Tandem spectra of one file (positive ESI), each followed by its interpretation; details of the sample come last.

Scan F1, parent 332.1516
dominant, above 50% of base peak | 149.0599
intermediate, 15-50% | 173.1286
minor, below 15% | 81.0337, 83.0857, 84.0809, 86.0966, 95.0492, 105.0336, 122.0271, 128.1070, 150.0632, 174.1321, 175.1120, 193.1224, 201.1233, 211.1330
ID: By mass alone: 86.0966 C5H12N+. RT = 143 s

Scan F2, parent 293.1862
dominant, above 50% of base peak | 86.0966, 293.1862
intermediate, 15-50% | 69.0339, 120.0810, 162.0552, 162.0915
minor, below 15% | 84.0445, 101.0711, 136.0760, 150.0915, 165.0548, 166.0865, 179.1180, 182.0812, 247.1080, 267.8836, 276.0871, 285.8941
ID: Ion formula probably C16H25N2O3+. Class: Carboxylic acids and derivatives. Estimated probability 0.89. RT = 82 s.
Annotated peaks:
293.1862 = precursor
182.0812 = C9H12NO3+
179.1180 = C10H15N2O+
166.0865 = C9H12NO2+
165.0548 = C9H9O3+
162.0915 = C10H12NO+
162.0552 = C9H8NO2+
150.0915 = C9H12NO+
136.0760 = C8H10NO+
120.0810 = C8H10N+
101.0711 = C4H9N2O+
86.0966 = C5H12N+
84.0445 = C4H6NO+
69.0339 = C4H5O+

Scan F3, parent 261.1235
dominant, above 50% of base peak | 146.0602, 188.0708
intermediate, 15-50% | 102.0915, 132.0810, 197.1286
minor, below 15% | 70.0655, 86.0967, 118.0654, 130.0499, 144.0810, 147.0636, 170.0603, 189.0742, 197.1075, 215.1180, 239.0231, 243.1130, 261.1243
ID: Tentatively 3-(1H-indol-3-yl)-2-(2-oxopropylamino)propanoic acid, CC(=O)CNC(Cc1c[nH]c2ccccc12)C(=O)O (C14H16N2O3, [M+H]+). Estimated probability 0.61. RT = 87 s.
Annotated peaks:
261.1243 = precursor
243.1130 = C14H15N2O2+ (H2O lost)
215.1180 = C13H15N2O+ (CH2O2 lost)
197.1075 = C13H13N2+ (CH2O2 + H2O lost)
188.0708 = C11H10NO2+ (C3H7NO lost)
170.0603 = C11H8NO+ (C3H9NO2 lost)
146.0602 = C9H8NO+
144.0810 = C10H10N+
132.0810 = C9H10N+
130.0499 = C5H8NO3+
118.0654 = C8H8N+
102.0915 = C5H12NO+
86.0967 = C5H12N+
70.0655 = C4H8N+
Possible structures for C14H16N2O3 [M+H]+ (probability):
3-(1H-indol-3-yl)-2-(2-oxopropylamino)propanoic acid, CC(=O)CNC(Cc1c[nH]c2ccccc12)C(=O)O (0.61)
CC(C=O)NC(Cc1c[nH]c2ccccc12)C(=O)O (0.09)
other (0.30)

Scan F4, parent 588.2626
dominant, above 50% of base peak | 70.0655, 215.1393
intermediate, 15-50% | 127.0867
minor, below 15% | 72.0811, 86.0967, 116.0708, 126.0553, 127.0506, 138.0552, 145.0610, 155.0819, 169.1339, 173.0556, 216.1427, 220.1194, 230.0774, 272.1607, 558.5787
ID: By mass alone: 155.0819 C7H11N2O2+, 145.0610 C5H9N2O3+, 138.0552 C7H8NO2+, 127.0867 C6H11N2O+, 70.0655 C4H8N+. RT = 43 s

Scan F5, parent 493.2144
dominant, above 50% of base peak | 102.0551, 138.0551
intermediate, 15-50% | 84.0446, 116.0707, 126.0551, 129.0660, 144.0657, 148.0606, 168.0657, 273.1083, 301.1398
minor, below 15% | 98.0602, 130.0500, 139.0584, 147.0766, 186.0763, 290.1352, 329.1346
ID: [M+H]+ of C19H32N4O11; a weak lead is (NAM)-Aq, CC(=O)NC1C(O)OC(CO)C(O)C1OC(C)C(=O)NC(C)C(=O)NC(CCC(=O)O)C(N)=O or something close to it. Estimated probability 0.53. RT = 24 s.
Annotated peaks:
329.1346 = C14H21N2O7+
301.1398 = C13H21N2O6+
273.1083 = C11H17N2O6+
186.0763 = C8H12NO4+
168.0657 = C8H10NO3+
148.0606 = C5H10NO4+
147.0766 = C5H11N2O3+
144.0657 = C6H10NO3+
138.0551 = C7H8NO2+
130.0500 = C5H8NO3+
129.0660 = C5H9N2O2+
126.0551 = C6H8NO2+
116.0707 = C5H10NO2+
102.0551 = C4H8NO2+
98.0602 = C5H8NO+
84.0446 = C4H6NO+
Possible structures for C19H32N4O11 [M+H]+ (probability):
(NAM)-Aq, CC(=O)NC1C(O)OC(CO)C(O)C1OC(C)C(=O)NC(C)C(=O)NC(CCC(=O)O)C(N)=O (0.30)
N-Acetylmuramyl-L-alanyl-L-isoglutamine, CC(=O)N(C(C)C(=O)NC(CCC(=O)O)C(N)=O)C1OC(CO)C(O)C(OC(C)C(=O)O)C1N (0.16)
CC(=O)NC(C=O)C(OC(C)C(=O)NC(C)C(=O)NC(CCC(=O)O)C(N)=O)C(O)C(O)CO (0.06)
CNC(=O)C(OC(C(C=O)NC(C)=O)C(O)C(O)CO)C(C)C(=O)NC(CCC(=O)O)C(N)=O (0.03)
other (0.45)

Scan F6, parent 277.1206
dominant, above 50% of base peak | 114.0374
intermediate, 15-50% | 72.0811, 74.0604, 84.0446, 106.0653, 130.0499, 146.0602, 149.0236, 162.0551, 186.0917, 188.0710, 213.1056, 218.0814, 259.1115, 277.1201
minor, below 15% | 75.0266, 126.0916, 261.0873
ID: Neutral losses: CH2O2 + H2O to 213.1056. By mass alone: 130.0499 C5H8NO3+, 126.0916 C7H12NO+, 106.0653 C7H8N+, 84.0446 C4H6NO+, 74.0604 C3H8NO+, 72.0811 C4H10N+. RT = 90 s

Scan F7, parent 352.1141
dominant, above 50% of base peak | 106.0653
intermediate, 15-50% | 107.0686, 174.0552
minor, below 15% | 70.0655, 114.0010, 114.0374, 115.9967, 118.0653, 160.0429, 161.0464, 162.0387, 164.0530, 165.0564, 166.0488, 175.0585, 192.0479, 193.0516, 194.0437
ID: [M+H]+ of C16H19N3O4S; a weak lead is Ampicillin, CC1(C)SC2C(NC(=O)C(N)c3ccccc3)C(=O)N2C1C(=O)O or something close to it. The selected precursor is its M+2 isotope peak. Estimated probability 0.68. RT = 129 s

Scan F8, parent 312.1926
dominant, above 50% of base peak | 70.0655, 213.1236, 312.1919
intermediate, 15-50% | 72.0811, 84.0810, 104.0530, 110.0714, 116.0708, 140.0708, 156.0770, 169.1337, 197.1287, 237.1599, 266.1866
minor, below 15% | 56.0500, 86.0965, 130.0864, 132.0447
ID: [M+H]+ of C15H25N3O4; a weak lead is Val-pro-pro, CC(C)C(N)C(=O)N1CCCC1C(=O)N1CCCC1C(=O)O or something close to it. Class: Polypeptides. Estimated probability 0.69. RT = 59 s.
Annotated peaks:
312.1919 = precursor
266.1866 = C14H24N3O2+ (CH2O2 lost)
237.1599 = C13H21N2O2+ (C2H5NO2 lost)
213.1236 = C10H17N2O3+ (C5H9NO lost)
197.1287 = C10H17N2O2+
169.1337 = C9H17N2O+
156.0770 = C6H10N3O2+
140.0708 = C7H10NO2+
132.0447 = C8H6NO+
130.0864 = C6H12NO2+
116.0708 = C5H10NO2+
110.0714 = C5H8N3+
86.0965 = C5H12N+
84.0810 = C5H10N+
72.0811 = C4H10N+
70.0655 = C4H8N+
56.0500 = C3H6N+
Possible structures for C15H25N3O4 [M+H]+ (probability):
Val-pro-pro, CC(C)C(N)C(=O)N1CCCC1C(=O)N1CCCC1C(=O)O (0.69)
other (0.31)

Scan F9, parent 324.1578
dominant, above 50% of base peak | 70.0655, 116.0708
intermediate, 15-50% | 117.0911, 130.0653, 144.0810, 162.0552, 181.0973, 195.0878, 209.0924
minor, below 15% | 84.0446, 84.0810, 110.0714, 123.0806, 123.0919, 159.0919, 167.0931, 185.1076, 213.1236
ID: By mass alone: 167.0931 C7H11N4O+, 159.0919 C10H11N2+, 144.0810 C10H10N+, 130.0653 C9H8N+, 123.0919 C7H11N2+, 123.0806 C8H11O+, 117.0911 C6H13O2+, 116.0708 C5H10NO2+, 110.0714 C5H8N3+, 84.0810 C5H10N+, 84.0446 C4H6NO+, 70.0655 C4H8N+. RT = 60 s

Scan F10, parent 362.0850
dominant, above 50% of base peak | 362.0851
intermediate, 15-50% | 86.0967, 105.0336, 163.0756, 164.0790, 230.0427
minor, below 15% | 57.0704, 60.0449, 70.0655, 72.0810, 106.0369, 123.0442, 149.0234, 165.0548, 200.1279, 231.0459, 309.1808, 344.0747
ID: Ion formula probably C15H17NNaO8+. This ion alone may not settle the call. Estimated probability 0.74. RT = 98 s.
Annotated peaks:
362.0851 = precursor
344.0747 = C15H15NNaO7+ (H2O lost)
230.0427 = C10H9NNaO4+
165.0548 = C9H9O3+
163.0756 = C10H11O2+
149.0234 = C8H5O3+
123.0442 = C7H7O2+
105.0336 = C7H5O+
86.0967 = C5H12N+
72.0810 = C4H10N+
70.0655 = C4H8N+
60.0449 = C2H6NO+
57.0704 = C4H9+

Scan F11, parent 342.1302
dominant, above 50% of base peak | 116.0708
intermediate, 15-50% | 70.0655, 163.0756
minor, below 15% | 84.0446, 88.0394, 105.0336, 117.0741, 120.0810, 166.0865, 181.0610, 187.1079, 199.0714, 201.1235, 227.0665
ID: C14H20N3O7+; most likely C14H19N3O7 as [M+H]+. No structure assigned. Estimated probability 0.87. RT = 33 s.
Annotated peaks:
181.0610 = C8H9N2O3+
163.0756 = C10H11O2+
120.0810 = C8H10N+
116.0708 = C5H10NO2+
105.0336 = C7H5O+
84.0446 = C4H6NO+
70.0655 = C4H8N+
Possible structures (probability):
O=C(O)CC(NC(=O)C1CCC(=O)N1)C(=O)N1CCCC1C(=O)O as [M+H]+ (in silico) (0.21)
Glu-Asp-Pro, NC(CCC(=O)O)C(=O)NC(CC(=O)O)C(=O)N1CCCC1C(=O)O as [M+H-H2O]+ (0.03)
other (0.76)

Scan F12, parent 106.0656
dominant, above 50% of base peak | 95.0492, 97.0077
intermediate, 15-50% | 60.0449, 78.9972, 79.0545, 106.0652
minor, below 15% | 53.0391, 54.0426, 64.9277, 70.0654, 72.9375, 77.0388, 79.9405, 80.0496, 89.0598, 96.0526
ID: Ion formula probably C7H8N+. Possibly formed in the source. Some main peaks are unassigned, so the spectrum may be mixed. RT = 72 s

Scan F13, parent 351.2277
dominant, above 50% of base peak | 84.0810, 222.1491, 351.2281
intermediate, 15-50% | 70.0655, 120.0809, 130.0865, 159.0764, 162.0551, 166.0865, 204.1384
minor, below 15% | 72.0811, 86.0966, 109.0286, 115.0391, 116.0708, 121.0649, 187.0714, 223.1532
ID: By mass alone: 166.0865 C9H12NO2+, 159.0764 C6H11N2O3+, 130.0865 C6H12NO2+, 121.0649 C8H9O+, 120.0809 C8H10N+, 116.0708 C5H10NO2+, 115.0391 C5H7O3+, 109.0286 C6H5O2+, 86.0966 C5H12N+, 84.0810 C5H10N+, 72.0811 C4H10N+, 70.0655 C4H8N+. Formula candidates: C19H31N2O4+ (93% of fragment height). RT = 109 s

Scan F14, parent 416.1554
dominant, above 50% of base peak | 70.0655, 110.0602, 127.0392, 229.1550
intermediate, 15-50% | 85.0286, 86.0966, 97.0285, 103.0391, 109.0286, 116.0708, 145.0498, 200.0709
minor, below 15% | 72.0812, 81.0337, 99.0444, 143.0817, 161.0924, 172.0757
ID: C18H26NO10+; most likely C18H25NO10 as [M+H]+. No structure assigned. Class: Saccharolipids. Estimated probability 0.93. RT = 85 s.
Annotated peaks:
200.0709 = C12H10NO2+
172.0757 = C11H10NO+
145.0498 = C6H9O4+
127.0392 = C6H7O3+
116.0708 = C5H10NO2+
110.0602 = C6H8NO+
109.0286 = C6H5O2+
103.0391 = C4H7O3+
99.0444 = C5H7O2+
97.0285 = C5H5O2+
86.0966 = C5H12N+
85.0286 = C4H5O2+
81.0337 = C5H5O+
72.0812 = C4H10N+
70.0655 = C4H8N+
Possible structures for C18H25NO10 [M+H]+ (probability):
CC(O)(CC(=O)O)CC(=O)OCC1OC(Oc2ccc(N)cc2)C(O)C(O)C1O (in silico) (0.10)
other (0.90)

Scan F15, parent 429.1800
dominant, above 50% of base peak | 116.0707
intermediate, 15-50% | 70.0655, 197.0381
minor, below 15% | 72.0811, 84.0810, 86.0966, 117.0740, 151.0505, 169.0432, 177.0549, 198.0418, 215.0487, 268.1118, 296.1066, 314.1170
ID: Ion formula probably C18H29N4O6S+. Estimated probability 0.66. RT = 150 s.
Annotated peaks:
296.1066 = C13H18N3O3S+
268.1118 = C12H18N3O2S+
169.0432 = C7H9N2OS+
151.0505 = C7H7N2O2+
116.0707 = C5H10NO2+
86.0966 = C5H12N+
72.0811 = C4H10N+
70.0655 = C4H8N+

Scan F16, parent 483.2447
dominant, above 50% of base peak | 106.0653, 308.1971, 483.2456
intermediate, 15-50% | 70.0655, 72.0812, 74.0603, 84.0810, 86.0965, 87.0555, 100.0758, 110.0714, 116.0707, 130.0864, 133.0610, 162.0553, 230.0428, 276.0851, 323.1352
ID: By mass alone: 130.0864 C6H12NO2+, 116.0707 C5H10NO2+, 110.0714 C5H8N3+, 106.0653 C7H8N+, 100.0758 C5H10NO+, 87.0555 C3H7N2O+, 86.0965 C5H12N+, 84.0810 C5H10N+, 74.0603 C3H8NO+, 72.0812 C4H10N+, 70.0655 C4H8N+. RT = 115 s

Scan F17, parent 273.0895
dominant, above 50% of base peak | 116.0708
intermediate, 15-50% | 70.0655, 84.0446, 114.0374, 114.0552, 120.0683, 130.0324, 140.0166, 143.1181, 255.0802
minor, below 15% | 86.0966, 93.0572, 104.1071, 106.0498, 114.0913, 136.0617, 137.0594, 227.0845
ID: By mass alone: 143.1181 C7H15N2O+, 136.0617 C5H6N5+, 116.0708 C5H10NO2+, 114.0913 C6H12NO+, 114.0552 C5H8NO2+, 106.0498 C3H8NO3+, 104.1071 C5H14NO+, 86.0966 C5H12N+, 84.0446 C4H6NO+, 70.0655 C4H8N+. RT = 106 s

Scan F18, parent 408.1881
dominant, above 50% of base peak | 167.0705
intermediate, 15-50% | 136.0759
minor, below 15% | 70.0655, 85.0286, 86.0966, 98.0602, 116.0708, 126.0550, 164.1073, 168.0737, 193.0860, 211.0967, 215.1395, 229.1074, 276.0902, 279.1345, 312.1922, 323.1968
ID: C17H30NO10+; most likely C17H26O10 as [M+NH4]+. No structure assigned. Estimated probability 0.89. RT = 105 s.
Annotated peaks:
229.1074 = C11H17O5+
211.0967 = C11H15O4+
193.0860 = C11H13O3+
167.0705 = C9H11O3+
Possible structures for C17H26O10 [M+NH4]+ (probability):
COc1cc(CC(O)CO)cc(OC)c1OC1OC(CO)C(O)C(O)C1O (0.18)
Todatriol glucoside, COc1cc(CC(O)COC2OC(CO)C(O)C(O)C2O)cc(O)c1OC (0.07)
COc1cc(CC(O)COC2OC(CO)C(O)C(O)C2O)cc(OC)c1O (0.04)
COc1cc(CC(CO)OC2OC(CO)C(O)C(O)C2O)cc(OC)c1O (in silico) (0.03)
other (0.68)

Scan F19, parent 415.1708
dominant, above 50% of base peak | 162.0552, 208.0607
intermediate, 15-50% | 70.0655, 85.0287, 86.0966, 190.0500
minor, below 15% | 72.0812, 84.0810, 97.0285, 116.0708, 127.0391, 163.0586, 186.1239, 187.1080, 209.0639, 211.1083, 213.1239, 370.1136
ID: By mass alone: 127.0391 C6H7O3+, 116.0708 C5H10NO2+, 97.0285 C5H5O2+, 86.0966 C5H12N+, 85.0287 C4H5O2+, 84.0810 C5H10N+, 72.0812 C4H10N+, 70.0655 C4H8N+. Formula candidates: C18H27N2O9+ (88% of fragment height). RT = 95 s

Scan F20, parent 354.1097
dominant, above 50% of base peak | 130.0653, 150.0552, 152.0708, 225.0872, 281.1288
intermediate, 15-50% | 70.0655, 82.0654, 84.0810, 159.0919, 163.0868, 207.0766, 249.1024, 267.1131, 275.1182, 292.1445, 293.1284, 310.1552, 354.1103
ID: Likely metal adduct ion. Estimated probability 0.51. RT = 141 s

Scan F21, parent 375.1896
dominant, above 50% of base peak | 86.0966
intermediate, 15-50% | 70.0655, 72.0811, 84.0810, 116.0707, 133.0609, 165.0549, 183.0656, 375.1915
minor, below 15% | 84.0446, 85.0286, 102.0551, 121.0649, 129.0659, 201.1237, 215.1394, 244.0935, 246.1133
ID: By mass alone: 129.0659 C5H9N2O2+, 121.0649 C8H9O+, 116.0707 C5H10NO2+, 102.0551 C4H8NO2+, 86.0966 C5H12N+, 85.0286 C4H5O2+, 84.0810 C5H10N+, 84.0446 C4H6NO+, 72.0811 C4H10N+, 70.0655 C4H8N+. RT = 46 s

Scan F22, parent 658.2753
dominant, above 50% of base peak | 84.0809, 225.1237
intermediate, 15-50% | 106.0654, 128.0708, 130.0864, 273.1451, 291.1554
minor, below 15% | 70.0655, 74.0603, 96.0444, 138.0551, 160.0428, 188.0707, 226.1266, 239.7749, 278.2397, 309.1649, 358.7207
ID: By mass alone: 138.0551 C7H8NO2+, 130.0864 C6H12NO2+, 128.0708 C6H10NO2+, 106.0654 C7H8N+, 96.0444 C5H6NO+, 84.0809 C5H10N+, 74.0603 C3H8NO+, 70.0655 C4H8N+. RT = 59 s

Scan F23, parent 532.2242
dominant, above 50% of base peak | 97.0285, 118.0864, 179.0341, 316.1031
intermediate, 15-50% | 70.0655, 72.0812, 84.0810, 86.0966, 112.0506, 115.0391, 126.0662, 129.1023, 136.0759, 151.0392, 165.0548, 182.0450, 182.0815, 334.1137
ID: By mass alone: 136.0759 C8H10NO+, 129.1023 C6H13N2O+, 126.0662 C5H8N3O+, 118.0864 C5H12NO2+, 115.0391 C5H7O3+, 112.0506 C4H6N3O+, 97.0285 C5H5O2+, 86.0966 C5H12N+, 84.0810 C5H10N+, 72.0812 C4H10N+, 70.0655 C4H8N+. RT = 20 s

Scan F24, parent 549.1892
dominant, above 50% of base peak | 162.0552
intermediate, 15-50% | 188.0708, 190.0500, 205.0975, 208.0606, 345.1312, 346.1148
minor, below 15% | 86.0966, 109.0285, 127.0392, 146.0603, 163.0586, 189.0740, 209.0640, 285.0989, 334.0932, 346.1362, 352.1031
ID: By mass alone: 127.0392 C6H7O3+, 109.0285 C6H5O2+, 86.0966 C5H12N+. RT = 60 s

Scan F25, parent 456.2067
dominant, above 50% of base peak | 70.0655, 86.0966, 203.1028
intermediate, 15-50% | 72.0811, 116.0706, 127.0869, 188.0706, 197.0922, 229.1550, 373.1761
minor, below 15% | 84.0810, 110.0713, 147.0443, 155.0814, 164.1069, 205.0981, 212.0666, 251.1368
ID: By mass alone: 164.1069 C10H14NO+, 155.0814 C7H11N2O2+, 127.0869 C6H11N2O+, 116.0706 C5H10NO2+, 110.0713 C5H8N3+, 86.0966 C5H12N+, 84.0810 C5H10N+, 72.0811 C4H10N+, 70.0655 C4H8N+. RT = 60 s

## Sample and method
Species: Mus musculus
MS platform: Q Exactive
Preparation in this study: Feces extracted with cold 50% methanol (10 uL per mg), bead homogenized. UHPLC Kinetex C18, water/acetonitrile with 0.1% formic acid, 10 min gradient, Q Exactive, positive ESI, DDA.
Material: feces
Method: C18 positive mode DDA Q Exactive
Data set: Maternal Infant Mouse Antibiotics
Keywords: antibiotics, milk
